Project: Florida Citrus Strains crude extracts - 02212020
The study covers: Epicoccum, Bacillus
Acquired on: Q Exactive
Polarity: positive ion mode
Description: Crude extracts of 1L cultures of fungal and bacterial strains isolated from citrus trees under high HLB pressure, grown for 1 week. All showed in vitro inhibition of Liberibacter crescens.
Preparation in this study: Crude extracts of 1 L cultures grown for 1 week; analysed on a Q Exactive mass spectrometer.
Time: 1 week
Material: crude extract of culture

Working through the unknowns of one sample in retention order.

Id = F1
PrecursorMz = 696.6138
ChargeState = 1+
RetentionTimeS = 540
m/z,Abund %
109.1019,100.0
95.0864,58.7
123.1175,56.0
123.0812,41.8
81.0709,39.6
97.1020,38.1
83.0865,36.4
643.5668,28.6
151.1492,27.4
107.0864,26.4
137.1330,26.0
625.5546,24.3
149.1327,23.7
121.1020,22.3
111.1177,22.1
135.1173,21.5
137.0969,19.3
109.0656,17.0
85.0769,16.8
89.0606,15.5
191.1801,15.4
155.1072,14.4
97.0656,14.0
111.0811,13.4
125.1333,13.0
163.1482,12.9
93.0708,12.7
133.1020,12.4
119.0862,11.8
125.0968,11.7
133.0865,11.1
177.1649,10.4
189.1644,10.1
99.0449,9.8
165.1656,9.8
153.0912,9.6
Low-mass fragments fit 155.1072 C9H15O2+, 151.1492 C11H19+, 149.1327 C11H17+, 137.1330 C10H17+, 137.0969 C9H13O+, 135.1173 C10H15+, 133.1020 C10H13+, 133.0865 C6H13O3+, 125.1333 C9H17+, 125.0968 C8H13O+, 123.1175 C9H15+, 123.0812 C8H11O+, 121.1020 C9H13+, 119.0862 C9H11+, 111.1177 C8H15+, 111.0811 C7H11O+, 109.1019 C8H13+, 109.0656 C7H9O+, 107.0864 C8H11+, 99.0449 C5H7O2+, 97.1020 C7H13+, 97.0656 C6H9O+, 95.0864 C7H11+, 93.0708 C7H9+, 89.0606 C4H9O2+, 85.0769 C4H9N2+, 83.0865 C6H11+, 81.0709 C6H9+. Commonly read as 89.0606 (polyethylene glycol unit), though other structures fit.

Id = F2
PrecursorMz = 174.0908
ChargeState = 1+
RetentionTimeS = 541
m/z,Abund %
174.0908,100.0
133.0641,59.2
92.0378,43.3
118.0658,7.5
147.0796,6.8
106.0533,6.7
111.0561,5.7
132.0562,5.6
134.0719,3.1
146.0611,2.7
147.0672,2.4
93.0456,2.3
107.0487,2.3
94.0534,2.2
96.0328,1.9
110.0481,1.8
Precursor loses HCN to 147.0796. Low-mass fragments fit 134.0719 C7H8N3+, 132.0562 C7H6N3+, 118.0658 C8H8N+.

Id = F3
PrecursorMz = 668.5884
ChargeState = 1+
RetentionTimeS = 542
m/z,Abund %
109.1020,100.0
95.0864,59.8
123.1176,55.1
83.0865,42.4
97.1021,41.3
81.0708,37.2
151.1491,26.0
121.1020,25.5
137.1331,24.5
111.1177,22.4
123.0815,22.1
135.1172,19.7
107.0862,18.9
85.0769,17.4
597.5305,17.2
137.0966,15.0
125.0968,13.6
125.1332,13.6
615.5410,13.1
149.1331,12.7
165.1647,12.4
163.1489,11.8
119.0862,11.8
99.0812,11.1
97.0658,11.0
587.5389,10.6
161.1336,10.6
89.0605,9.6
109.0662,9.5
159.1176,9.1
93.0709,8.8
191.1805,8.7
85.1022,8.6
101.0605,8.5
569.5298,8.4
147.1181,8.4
Low-mass fragments fit 165.1647 C12H21+, 163.1489 C12H19+, 161.1336 C12H17+, 159.1176 C12H15+, 151.1491 C11H19+, 149.1331 C11H17+, 147.1181 C11H15+, 137.1331 C10H17+, 137.0966 C9H13O+, 135.1172 C10H15+, 125.1332 C9H17+, 125.0968 C8H13O+, 123.1176 C9H15+, 123.0815 C8H11O+, 121.1020 C9H13+, 119.0862 C9H11+, 111.1177 C8H15+, 109.1020 C8H13+, 107.0862 C8H11+, 101.0605 C5H9O2+, 99.0812 C6H11O+, 97.1021 C7H13+, 97.0658 C6H9O+, 95.0864 C7H11+, 93.0709 C7H9+, 89.0605 C4H9O2+, 85.1022 C6H13+, 85.0769 C4H9N2+, 83.0865 C6H11+, 81.0708 C6H9+.

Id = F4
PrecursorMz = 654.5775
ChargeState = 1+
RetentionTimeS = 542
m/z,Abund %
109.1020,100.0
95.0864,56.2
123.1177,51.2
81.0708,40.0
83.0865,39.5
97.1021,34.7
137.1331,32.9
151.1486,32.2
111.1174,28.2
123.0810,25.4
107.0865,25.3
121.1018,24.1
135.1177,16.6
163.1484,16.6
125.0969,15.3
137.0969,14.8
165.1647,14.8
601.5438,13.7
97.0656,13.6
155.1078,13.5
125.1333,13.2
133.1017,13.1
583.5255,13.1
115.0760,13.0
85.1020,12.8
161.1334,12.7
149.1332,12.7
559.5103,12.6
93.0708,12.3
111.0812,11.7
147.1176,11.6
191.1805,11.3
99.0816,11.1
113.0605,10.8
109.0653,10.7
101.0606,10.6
Low-mass fragments fit 165.1647 C12H21+, 163.1484 C12H19+, 161.1334 C12H17+, 155.1078 C9H15O2+, 151.1486 C11H19+, 149.1332 C11H17+, 147.1176 C11H15+, 137.1331 C10H17+, 137.0969 C9H13O+, 135.1177 C10H15+, 133.1017 C10H13+, 125.1333 C9H17+, 125.0969 C8H13O+, 123.1177 C9H15+, 123.0810 C8H11O+, 121.1018 C9H13+, 115.0760 C6H11O2+, 113.0605 C6H9O2+, 111.1174 C8H15+, 111.0812 C7H11O+, 109.1020 C8H13+, 109.0653 C7H9O+, 107.0865 C8H11+, 101.0606 C5H9O2+, 99.0816 C6H11O+, 97.1021 C7H13+, 97.0656 C6H9O+, 95.0864 C7H11+, 93.0708 C7H9+, 85.1020 C6H13+, 83.0865 C6H11+, 81.0708 C6H9+.

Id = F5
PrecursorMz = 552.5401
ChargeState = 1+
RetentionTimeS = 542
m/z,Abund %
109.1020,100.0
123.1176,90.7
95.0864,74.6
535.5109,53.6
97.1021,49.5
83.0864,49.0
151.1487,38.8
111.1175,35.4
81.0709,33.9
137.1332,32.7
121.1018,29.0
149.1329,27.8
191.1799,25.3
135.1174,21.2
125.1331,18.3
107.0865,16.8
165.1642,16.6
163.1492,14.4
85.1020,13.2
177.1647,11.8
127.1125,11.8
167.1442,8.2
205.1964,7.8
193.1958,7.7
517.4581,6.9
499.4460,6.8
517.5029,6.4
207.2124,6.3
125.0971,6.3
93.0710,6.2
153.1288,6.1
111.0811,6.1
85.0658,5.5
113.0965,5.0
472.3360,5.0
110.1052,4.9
Tentative composition C35H70NO3+.
Annotated peaks: 81.0709: C6H9+ | 83.0864: C6H11+ | 85.0658: C5H9O+ | 85.1020: C6H13+ | 93.0710: C7H9+ | 95.0864: C7H11+ | 97.1021: C7H13+ | 107.0865: C8H11+ | 109.1020: C8H13+ | 111.0811: C7H11O+ | 111.1175: C8H15+ | 113.0965: C7H13O+ | 121.1018: C9H13+ | 123.1176: C9H15+ | 125.0971: C8H13O+ | 125.1331: C9H17+ | 127.1125: C8H15O+ | 135.1174: C10H15+ | 137.1332: C10H17+ | 149.1329: C11H17+ | 151.1487: C11H19+ | 153.1288: C10H17O+ | 163.1492: C12H19+ | 165.1642: C12H21+ | 167.1442: C11H19O+ | 177.1647: C13H21+ | 191.1799: C14H23+ | 193.1958: C14H25+ | 205.1964: C15H25+ | 207.2124: C15H27+ | 535.5109: C35H67O3+ (loss of NH3)

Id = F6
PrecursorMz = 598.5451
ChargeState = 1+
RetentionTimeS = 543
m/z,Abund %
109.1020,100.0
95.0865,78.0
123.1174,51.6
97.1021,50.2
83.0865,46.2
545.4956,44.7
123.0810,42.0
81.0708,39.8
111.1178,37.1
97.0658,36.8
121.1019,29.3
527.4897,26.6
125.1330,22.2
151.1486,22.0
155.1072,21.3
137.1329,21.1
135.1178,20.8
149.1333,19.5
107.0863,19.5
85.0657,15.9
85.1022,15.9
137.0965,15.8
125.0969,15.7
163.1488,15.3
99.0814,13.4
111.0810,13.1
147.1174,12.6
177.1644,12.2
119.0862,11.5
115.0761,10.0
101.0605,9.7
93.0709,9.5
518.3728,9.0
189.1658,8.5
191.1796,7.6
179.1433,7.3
Tentative formulas, best first: C36H72NO5+ 0.48. Low-mass fragments fit 163.1488 C12H19+, 155.1072 C9H15O2+, 151.1486 C11H19+, 149.1333 C11H17+, 147.1174 C11H15+, 137.1329 C10H17+, 137.0965 C9H13O+, 135.1178 C10H15+, 125.1330 C9H17+, 125.0969 C8H13O+, 123.1174 C9H15+, 123.0810 C8H11O+, 121.1019 C9H13+, 119.0862 C9H11+, 115.0761 C6H11O2+, 111.1178 C8H15+, 111.0810 C7H11O+, 109.1020 C8H13+, 107.0863 C8H11+, 101.0605 C5H9O2+, 99.0814 C6H11O+, 97.1021 C7H13+, 97.0658 C6H9O+, 95.0865 C7H11+, 93.0709 C7H9+, 85.1022 C6H13+, 85.0657 C5H9O+, 83.0865 C6H11+, 81.0708 C6H9+.

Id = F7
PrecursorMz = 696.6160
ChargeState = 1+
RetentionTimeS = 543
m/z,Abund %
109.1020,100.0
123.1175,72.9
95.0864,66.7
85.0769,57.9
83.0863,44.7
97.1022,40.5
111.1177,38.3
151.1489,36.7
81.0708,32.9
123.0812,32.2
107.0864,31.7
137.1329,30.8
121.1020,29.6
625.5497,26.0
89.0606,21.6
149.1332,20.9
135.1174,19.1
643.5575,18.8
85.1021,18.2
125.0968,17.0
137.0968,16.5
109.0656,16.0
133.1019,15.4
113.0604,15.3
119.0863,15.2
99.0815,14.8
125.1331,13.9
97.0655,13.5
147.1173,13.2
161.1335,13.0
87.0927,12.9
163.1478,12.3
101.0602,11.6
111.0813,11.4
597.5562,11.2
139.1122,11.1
Low-mass fragments fit 161.1335 C12H17+, 151.1489 C11H19+, 149.1332 C11H17+, 147.1173 C11H15+, 139.1122 C9H15O+, 137.1329 C10H17+, 137.0968 C9H13O+, 135.1174 C10H15+, 133.1019 C10H13+, 125.1331 C9H17+, 125.0968 C8H13O+, 123.1175 C9H15+, 123.0812 C8H11O+, 121.1020 C9H13+, 119.0863 C9H11+, 113.0604 C6H9O2+, 111.1177 C8H15+, 111.0813 C7H11O+, 109.1020 C8H13+, 109.0656 C7H9O+, 107.0864 C8H11+, 101.0602 C5H9O2+, 99.0815 C6H11O+, 97.1022 C7H13+, 97.0655 C6H9O+, 95.0864 C7H11+, 89.0606 C4H9O2+, 87.0927 C4H11N2+, 85.1021 C6H13+, 85.0769 C4H9N2+, 83.0863 C6H11+, 81.0708 C6H9+. Commonly read as 89.0606 (polyethylene glycol unit), though other structures fit.

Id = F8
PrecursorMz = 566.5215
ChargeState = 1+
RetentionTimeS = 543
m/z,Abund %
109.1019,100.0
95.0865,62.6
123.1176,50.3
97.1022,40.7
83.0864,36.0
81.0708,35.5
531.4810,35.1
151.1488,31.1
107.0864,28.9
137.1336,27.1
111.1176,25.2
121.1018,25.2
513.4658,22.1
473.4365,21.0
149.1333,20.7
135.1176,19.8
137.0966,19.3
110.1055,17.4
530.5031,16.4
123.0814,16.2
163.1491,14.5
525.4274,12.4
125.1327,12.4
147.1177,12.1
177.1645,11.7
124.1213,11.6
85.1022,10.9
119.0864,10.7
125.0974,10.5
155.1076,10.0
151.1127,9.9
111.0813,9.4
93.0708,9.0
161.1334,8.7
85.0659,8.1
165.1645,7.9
Low-mass fragments fit 165.1645 C12H21+, 163.1491 C12H19+, 161.1334 C12H17+, 155.1076 C9H15O2+, 151.1488 C11H19+, 151.1127 C10H15O+, 149.1333 C11H17+, 147.1177 C11H15+, 137.1336 C10H17+, 137.0966 C9H13O+, 135.1176 C10H15+, 125.1327 C9H17+, 123.1176 C9H15+, 123.0814 C8H11O+, 121.1018 C9H13+, 119.0864 C9H11+, 111.1176 C8H15+, 111.0813 C7H11O+, 109.1019 C8H13+, 107.0864 C8H11+, 97.1022 C7H13+, 95.0865 C7H11+, 93.0708 C7H9+, 85.1022 C6H13+, 83.0864 C6H11+, 81.0708 C6H9+.

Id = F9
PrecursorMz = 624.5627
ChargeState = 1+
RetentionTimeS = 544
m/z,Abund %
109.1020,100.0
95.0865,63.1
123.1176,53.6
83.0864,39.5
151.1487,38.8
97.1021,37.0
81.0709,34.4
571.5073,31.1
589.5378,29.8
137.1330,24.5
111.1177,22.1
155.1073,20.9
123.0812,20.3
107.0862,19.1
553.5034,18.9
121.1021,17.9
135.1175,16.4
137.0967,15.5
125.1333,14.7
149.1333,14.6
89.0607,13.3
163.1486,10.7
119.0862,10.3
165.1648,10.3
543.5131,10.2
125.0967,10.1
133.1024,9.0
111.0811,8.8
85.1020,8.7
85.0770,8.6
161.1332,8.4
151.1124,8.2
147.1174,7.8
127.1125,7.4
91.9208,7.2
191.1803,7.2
Low-mass fragments fit 165.1648 C12H21+, 163.1486 C12H19+, 161.1332 C12H17+, 155.1073 C9H15O2+, 151.1487 C11H19+, 151.1124 C10H15O+, 149.1333 C11H17+, 147.1174 C11H15+, 137.1330 C10H17+, 137.0967 C9H13O+, 135.1175 C10H15+, 133.1024 C10H13+, 127.1125 C8H15O+, 125.1333 C9H17+, 125.0967 C8H13O+, 123.1176 C9H15+, 123.0812 C8H11O+, 121.1021 C9H13+, 119.0862 C9H11+, 111.1177 C8H15+, 111.0811 C7H11O+, 109.1020 C8H13+, 107.0862 C8H11+, 97.1021 C7H13+, 95.0865 C7H11+, 89.0607 C4H9O2+, 85.1020 C6H13+, 85.0770 C4H9N2+, 83.0864 C6H11+, 81.0709 C6H9+.

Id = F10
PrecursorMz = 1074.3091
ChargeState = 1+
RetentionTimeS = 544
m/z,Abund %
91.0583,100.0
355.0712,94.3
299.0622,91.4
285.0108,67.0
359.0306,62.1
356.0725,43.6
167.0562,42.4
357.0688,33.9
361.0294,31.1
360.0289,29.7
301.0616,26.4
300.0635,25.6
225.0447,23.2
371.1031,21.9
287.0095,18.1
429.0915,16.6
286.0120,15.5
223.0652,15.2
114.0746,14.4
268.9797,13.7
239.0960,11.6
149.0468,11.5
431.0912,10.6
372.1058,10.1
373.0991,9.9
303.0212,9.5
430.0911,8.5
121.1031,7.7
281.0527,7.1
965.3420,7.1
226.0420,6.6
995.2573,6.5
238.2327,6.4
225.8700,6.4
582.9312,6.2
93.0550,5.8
Likely siloxane background ion.

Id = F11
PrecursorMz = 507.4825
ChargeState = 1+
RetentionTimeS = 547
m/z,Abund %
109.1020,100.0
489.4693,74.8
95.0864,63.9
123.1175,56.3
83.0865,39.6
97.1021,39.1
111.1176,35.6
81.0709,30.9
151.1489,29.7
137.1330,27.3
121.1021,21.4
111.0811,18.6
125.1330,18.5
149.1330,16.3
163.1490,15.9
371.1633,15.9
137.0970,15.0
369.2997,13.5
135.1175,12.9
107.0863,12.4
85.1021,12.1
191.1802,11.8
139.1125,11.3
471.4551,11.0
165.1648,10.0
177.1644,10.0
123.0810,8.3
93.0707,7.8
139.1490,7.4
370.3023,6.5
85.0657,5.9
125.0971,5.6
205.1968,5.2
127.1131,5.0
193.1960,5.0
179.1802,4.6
Low-mass fragments fit 165.1648 C12H21+, 163.1490 C12H19+, 151.1489 C11H19+, 149.1330 C11H17+, 139.1490 C10H19+, 139.1125 C9H15O+, 137.1330 C10H17+, 137.0970 C9H13O+, 135.1175 C10H15+, 125.1330 C9H17+, 125.0971 C8H13O+, 123.1175 C9H15+, 123.0810 C8H11O+, 121.1021 C9H13+, 111.1176 C8H15+, 111.0811 C7H11O+, 109.1020 C8H13+, 107.0863 C8H11+, 97.1021 C7H13+, 95.0864 C7H11+, 93.0707 C7H9+, 85.1021 C6H13+, 85.0657 C5H9O+, 83.0865 C6H11+, 81.0709 C6H9+.

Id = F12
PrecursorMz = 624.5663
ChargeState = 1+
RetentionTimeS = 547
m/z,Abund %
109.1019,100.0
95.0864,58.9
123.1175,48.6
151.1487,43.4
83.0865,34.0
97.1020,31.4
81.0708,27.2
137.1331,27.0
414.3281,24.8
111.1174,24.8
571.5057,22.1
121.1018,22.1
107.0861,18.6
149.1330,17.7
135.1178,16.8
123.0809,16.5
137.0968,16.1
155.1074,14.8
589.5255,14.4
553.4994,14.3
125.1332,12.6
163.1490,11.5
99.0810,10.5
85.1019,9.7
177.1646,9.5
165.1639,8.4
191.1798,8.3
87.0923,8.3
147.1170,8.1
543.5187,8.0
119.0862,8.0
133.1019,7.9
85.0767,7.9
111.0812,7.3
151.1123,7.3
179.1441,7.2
Low-mass fragments fit 165.1639 C12H21+, 163.1490 C12H19+, 155.1074 C9H15O2+, 151.1487 C11H19+, 151.1123 C10H15O+, 149.1330 C11H17+, 147.1170 C11H15+, 137.1331 C10H17+, 137.0968 C9H13O+, 135.1178 C10H15+, 133.1019 C10H13+, 125.1332 C9H17+, 123.1175 C9H15+, 123.0809 C8H11O+, 121.1018 C9H13+, 119.0862 C9H11+, 111.1174 C8H15+, 111.0812 C7H11O+, 109.1019 C8H13+, 107.0861 C8H11+, 99.0810 C6H11O+, 97.1020 C7H13+, 95.0864 C7H11+, 87.0923 C4H11N2+, 85.1019 C6H13+, 85.0767 C4H9N2+, 83.0865 C6H11+, 81.0708 C6H9+.

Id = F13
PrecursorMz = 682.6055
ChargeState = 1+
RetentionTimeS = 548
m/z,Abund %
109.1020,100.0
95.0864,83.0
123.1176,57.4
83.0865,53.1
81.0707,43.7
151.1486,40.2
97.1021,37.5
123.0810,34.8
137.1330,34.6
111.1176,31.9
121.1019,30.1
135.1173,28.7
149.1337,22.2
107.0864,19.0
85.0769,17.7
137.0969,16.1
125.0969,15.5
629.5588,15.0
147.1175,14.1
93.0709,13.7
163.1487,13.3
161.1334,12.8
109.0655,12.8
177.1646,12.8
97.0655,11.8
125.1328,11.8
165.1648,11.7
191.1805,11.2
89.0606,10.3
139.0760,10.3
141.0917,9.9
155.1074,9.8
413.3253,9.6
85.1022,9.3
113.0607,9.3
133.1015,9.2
Low-mass fragments fit 165.1648 C12H21+, 163.1487 C12H19+, 161.1334 C12H17+, 155.1074 C9H15O2+, 151.1486 C11H19+, 149.1337 C11H17+, 147.1175 C11H15+, 141.0917 C8H13O2+, 137.1330 C10H17+, 137.0969 C9H13O+, 135.1173 C10H15+, 133.1015 C10H13+, 125.1328 C9H17+, 125.0969 C8H13O+, 123.1176 C9H15+, 123.0810 C8H11O+, 121.1019 C9H13+, 113.0607 C6H9O2+, 111.1176 C8H15+, 109.1020 C8H13+, 109.0655 C7H9O+, 107.0864 C8H11+, 97.1021 C7H13+, 97.0655 C6H9O+, 95.0864 C7H11+, 93.0709 C7H9+, 89.0606 C4H9O2+, 85.1022 C6H13+, 85.0769 C4H9N2+, 83.0865 C6H11+, 81.0707 C6H9+.

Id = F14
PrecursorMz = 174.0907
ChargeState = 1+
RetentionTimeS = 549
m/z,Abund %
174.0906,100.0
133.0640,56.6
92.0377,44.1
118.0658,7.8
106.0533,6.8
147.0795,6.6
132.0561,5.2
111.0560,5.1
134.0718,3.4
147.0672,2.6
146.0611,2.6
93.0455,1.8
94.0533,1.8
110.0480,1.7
Precursor loses HCN to 147.0795. Low-mass fragments fit 134.0718 C7H8N3+, 132.0561 C7H6N3+, 118.0658 C8H8N+.

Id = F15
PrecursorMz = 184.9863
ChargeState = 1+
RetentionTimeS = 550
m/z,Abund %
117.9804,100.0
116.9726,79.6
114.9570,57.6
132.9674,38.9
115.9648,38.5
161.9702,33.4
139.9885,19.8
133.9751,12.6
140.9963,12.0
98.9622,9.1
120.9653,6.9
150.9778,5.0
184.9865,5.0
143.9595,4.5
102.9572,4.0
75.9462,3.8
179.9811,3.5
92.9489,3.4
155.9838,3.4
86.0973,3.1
Likely inorganic or metal-containing ion.

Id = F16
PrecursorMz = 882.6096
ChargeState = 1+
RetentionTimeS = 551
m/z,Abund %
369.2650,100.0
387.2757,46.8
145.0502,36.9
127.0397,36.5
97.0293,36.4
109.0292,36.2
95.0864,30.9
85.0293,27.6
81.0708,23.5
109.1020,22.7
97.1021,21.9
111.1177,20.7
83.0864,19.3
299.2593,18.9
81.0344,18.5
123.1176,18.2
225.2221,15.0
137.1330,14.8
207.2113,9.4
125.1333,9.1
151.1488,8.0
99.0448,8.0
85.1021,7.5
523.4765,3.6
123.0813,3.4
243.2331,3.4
Low-mass fragments fit 151.1488 C11H19+, 137.1330 C10H17+, 127.0397 C6H7O3+, 125.1333 C9H17+, 123.1176 C9H15+, 111.1177 C8H15+, 109.1020 C8H13+, 109.0292 C6H5O2+, 99.0448 C5H7O2+, 97.1021 C7H13+, 97.0293 C5H5O2+, 95.0864 C7H11+, 85.1021 C6H13+, 85.0293 C4H5O2+, 83.0864 C6H11+, 81.0708 C6H9+, 81.0344 C5H5O+.
